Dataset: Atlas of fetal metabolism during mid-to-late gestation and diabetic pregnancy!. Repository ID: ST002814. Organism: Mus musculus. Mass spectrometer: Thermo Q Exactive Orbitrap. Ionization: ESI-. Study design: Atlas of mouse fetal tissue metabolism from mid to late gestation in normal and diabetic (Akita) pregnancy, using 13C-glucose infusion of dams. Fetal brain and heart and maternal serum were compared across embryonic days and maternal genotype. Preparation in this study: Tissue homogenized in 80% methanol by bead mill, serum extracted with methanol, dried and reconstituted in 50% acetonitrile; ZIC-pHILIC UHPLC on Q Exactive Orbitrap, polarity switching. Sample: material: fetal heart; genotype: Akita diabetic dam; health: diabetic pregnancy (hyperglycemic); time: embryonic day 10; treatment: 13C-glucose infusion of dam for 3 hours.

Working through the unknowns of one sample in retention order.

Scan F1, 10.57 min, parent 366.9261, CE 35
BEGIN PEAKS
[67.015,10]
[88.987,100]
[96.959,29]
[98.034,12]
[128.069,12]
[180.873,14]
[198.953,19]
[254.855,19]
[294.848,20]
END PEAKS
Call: Likely inorganic or metal-containing ion. Confidence 0.65.

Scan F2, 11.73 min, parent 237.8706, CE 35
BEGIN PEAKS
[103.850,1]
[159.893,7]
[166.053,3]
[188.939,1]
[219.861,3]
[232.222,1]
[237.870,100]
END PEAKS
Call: Likely inorganic or metal-containing ion. Confidence 0.65. The spectrum may be mixed.

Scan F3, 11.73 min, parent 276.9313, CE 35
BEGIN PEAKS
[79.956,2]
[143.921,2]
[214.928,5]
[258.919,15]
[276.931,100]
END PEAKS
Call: Likely inorganic or metal-containing ion. A better scan would help confirm this. Confidence 0.78.

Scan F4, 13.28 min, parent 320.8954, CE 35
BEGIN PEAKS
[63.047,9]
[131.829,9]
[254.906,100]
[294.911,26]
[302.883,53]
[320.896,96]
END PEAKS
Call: Likely inorganic or metal-containing ion. Confidence 0.65.

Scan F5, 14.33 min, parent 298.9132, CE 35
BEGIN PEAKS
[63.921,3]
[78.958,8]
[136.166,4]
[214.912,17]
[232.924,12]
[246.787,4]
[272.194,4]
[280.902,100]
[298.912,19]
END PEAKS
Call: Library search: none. Candidate ion formulas, none certain: C9H4BrN2O3S- (score 0.26, explains 50%). Neutral losses: H2O to 280.902.

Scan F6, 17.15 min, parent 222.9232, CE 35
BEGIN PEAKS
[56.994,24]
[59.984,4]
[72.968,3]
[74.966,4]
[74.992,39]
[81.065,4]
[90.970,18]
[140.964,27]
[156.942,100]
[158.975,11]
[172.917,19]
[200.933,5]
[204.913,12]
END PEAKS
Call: Likely inorganic or metal-containing ion. Confidence 0.65. The spectrum may be mixed.

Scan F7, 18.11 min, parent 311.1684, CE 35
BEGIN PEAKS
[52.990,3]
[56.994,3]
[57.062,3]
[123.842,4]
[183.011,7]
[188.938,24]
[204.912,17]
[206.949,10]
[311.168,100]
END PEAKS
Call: C17H27O3S-; most likely C17H28O3S as [M-H]-. No structure assigned. The spectrum may be mixed.

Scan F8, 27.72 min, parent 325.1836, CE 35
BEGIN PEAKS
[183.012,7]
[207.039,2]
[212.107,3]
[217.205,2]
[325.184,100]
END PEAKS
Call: Best ion formula, uncertain: C18H29O3S-.
